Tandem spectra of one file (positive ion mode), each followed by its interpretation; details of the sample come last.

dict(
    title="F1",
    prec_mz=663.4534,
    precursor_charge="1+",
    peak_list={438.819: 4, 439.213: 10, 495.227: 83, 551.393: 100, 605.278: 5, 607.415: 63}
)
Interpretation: Ion formula C42H64O4P+; adduct and structure open. A better scan would help confirm this. Retention time: 846 s.

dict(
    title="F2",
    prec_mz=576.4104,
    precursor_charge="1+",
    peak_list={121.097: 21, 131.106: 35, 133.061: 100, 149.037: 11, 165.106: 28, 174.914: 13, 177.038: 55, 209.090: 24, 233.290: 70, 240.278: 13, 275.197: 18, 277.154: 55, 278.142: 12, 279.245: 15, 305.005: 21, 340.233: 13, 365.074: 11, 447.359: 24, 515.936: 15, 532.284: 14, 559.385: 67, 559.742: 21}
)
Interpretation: By mass alone: 131.106 C7H15O2+, 121.097 C4H13N2O2+. Retention time: 846 s.

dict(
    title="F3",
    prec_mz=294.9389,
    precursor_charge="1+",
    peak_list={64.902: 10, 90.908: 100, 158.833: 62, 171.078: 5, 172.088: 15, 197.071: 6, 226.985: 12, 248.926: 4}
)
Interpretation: Likely inorganic or metal-containing ion. Estimated probability 0.65. Retention time: 848 s.

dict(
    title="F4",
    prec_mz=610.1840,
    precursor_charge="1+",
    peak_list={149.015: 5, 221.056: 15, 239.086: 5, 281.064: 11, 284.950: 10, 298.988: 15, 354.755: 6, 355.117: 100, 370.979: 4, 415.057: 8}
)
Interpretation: Likely siloxane background ion. A better scan would help confirm this. Estimated probability 0.93. Retention time: 849 s.

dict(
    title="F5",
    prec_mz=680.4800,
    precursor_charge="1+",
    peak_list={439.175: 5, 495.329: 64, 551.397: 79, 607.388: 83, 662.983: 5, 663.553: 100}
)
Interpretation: Best ion formula, uncertain: C42H67NO4P+. This ion alone may not settle the call. Retention time: 849 s.

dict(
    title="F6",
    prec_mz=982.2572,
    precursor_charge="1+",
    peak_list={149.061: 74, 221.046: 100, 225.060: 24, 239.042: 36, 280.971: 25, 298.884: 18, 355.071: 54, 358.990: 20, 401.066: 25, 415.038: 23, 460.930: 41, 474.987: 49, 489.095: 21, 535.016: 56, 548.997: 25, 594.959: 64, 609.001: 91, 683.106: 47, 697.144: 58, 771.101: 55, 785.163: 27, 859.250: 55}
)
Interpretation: Likely siloxane background ion. A better scan would help confirm this. Estimated probability 0.93. Retention time: 850 s.

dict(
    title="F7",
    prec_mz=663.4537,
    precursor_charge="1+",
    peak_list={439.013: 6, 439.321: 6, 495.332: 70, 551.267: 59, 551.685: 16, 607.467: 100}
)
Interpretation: Ion formula C42H64O4P+; adduct and structure open. A better scan would help confirm this. Retention time: 850 s.

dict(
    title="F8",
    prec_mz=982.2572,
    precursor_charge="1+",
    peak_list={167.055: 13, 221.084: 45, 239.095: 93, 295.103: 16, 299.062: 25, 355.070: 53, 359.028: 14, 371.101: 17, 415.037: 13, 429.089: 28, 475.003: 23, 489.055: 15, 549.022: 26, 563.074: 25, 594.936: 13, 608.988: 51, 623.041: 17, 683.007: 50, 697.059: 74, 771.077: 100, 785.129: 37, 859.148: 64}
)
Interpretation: Likely siloxane background ion. A better scan would help confirm this. Estimated probability 0.93. Retention time: 850 s.

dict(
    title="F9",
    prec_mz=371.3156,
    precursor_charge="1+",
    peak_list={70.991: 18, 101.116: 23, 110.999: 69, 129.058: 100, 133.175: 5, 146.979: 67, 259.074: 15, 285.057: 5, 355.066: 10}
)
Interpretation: Ion formula C22H43O4+; adduct and structure open. A better scan would help confirm this. Much of the strong signal is not assigned to this ion. Retention time: 851 s.

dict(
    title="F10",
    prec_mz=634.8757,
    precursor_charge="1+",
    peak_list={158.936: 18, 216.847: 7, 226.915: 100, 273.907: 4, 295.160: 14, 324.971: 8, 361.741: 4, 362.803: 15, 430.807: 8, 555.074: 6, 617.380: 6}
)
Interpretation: Likely inorganic or metal-containing ion. Estimated probability 0.65. Retention time: 851 s.

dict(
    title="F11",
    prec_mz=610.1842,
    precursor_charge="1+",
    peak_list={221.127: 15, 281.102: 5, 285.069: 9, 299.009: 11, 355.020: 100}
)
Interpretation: Likely siloxane background ion. A better scan would help confirm this. Estimated probability 0.93. Retention time: 852 s.

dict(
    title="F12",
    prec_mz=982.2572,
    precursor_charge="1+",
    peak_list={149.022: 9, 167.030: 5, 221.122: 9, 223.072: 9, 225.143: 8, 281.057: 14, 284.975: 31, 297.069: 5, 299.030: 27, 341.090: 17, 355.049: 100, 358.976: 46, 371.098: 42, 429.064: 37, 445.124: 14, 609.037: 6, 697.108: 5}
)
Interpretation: Likely siloxane background ion. A better scan would help confirm this. Estimated probability 0.93. Retention time: 854 s.

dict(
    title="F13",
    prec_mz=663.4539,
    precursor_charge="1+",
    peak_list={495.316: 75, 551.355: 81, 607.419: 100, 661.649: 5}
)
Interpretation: Ion formula C42H64O4P+; adduct and structure open. A better scan would help confirm this. Much of the strong signal is not assigned to this ion. Retention time: 854 s.

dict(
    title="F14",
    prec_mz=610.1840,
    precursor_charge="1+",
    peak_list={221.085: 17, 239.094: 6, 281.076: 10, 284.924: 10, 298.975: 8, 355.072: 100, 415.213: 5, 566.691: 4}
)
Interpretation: Likely siloxane background ion. A better scan would help confirm this. Estimated probability 0.93. Retention time: 855 s.

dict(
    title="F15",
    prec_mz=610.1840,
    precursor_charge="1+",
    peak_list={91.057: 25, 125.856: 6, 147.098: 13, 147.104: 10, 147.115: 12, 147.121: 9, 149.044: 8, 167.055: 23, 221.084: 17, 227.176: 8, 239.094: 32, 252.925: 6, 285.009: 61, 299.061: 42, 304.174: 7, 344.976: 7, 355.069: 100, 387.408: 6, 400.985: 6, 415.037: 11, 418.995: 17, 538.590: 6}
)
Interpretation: Likely siloxane background ion. Estimated probability 0.95. Retention time: 856 s.

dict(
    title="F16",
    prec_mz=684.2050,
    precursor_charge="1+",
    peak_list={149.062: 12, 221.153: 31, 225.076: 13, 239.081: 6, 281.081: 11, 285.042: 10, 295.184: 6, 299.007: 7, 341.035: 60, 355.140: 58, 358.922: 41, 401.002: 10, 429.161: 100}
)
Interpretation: Likely siloxane background ion. A better scan would help confirm this. Estimated probability 0.93. Retention time: 858 s.

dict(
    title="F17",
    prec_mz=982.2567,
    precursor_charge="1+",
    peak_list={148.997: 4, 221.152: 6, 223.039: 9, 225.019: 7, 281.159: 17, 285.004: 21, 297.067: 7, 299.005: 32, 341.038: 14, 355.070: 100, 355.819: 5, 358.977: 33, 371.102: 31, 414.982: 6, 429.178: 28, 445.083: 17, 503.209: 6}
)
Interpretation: Likely siloxane background ion. A better scan would help confirm this. Estimated probability 0.93. Retention time: 858 s.

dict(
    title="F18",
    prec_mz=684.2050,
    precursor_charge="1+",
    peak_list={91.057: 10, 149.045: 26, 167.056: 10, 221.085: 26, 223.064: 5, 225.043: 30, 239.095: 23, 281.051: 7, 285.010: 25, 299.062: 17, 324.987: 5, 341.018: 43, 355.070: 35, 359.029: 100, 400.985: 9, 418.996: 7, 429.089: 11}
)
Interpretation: Likely siloxane background ion. Estimated probability 0.95. Retention time: 858 s.

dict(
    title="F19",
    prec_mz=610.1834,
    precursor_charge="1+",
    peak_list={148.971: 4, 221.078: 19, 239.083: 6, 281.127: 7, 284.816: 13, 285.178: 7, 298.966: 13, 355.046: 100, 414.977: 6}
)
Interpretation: Likely siloxane background ion. A better scan would help confirm this. Estimated probability 0.93. Retention time: 859 s.

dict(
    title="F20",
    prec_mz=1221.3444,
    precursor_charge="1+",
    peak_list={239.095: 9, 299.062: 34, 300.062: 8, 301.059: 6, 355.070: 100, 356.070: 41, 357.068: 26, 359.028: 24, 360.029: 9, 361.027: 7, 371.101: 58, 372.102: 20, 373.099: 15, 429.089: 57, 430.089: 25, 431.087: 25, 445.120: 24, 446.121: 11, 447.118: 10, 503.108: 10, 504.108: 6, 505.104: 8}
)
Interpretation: Likely siloxane background ion. Estimated probability 0.95. Retention time: 860 s.

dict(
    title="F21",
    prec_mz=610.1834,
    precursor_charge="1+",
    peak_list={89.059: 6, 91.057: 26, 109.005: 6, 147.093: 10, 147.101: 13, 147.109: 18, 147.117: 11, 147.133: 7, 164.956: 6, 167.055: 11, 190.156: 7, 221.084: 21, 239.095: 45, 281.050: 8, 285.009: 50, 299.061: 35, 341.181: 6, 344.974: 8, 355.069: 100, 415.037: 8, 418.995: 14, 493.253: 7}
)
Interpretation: Likely siloxane background ion. Estimated probability 0.95. Retention time: 860 s.

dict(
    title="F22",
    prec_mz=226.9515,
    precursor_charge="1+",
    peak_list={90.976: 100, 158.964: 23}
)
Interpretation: Reads as salt cluster ion (C3H3O6Na4+). Estimated probability 0.97. Retention time: 860 s.

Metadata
Species: Komagataella phaffii
Mass spectrometer: Orbitrap ID-X
Preparation in this study: Reverse phase Acquity HSS T3 column (2.1x150 mm, 1.8 um), ACN/water and IPA/ACN with ammonium formate and formic acid, 23 min gradient; Orbitrap ID-X, positive mode, MSn with ion trap MS3.
Method: reverse phase, positive mode, MSn (MS3) on Orbitrap ID-X
Material: yeast cells
Study: Komagataella phaffii lipids RP IDX
Tags: yeast, RP, lipids
Accession: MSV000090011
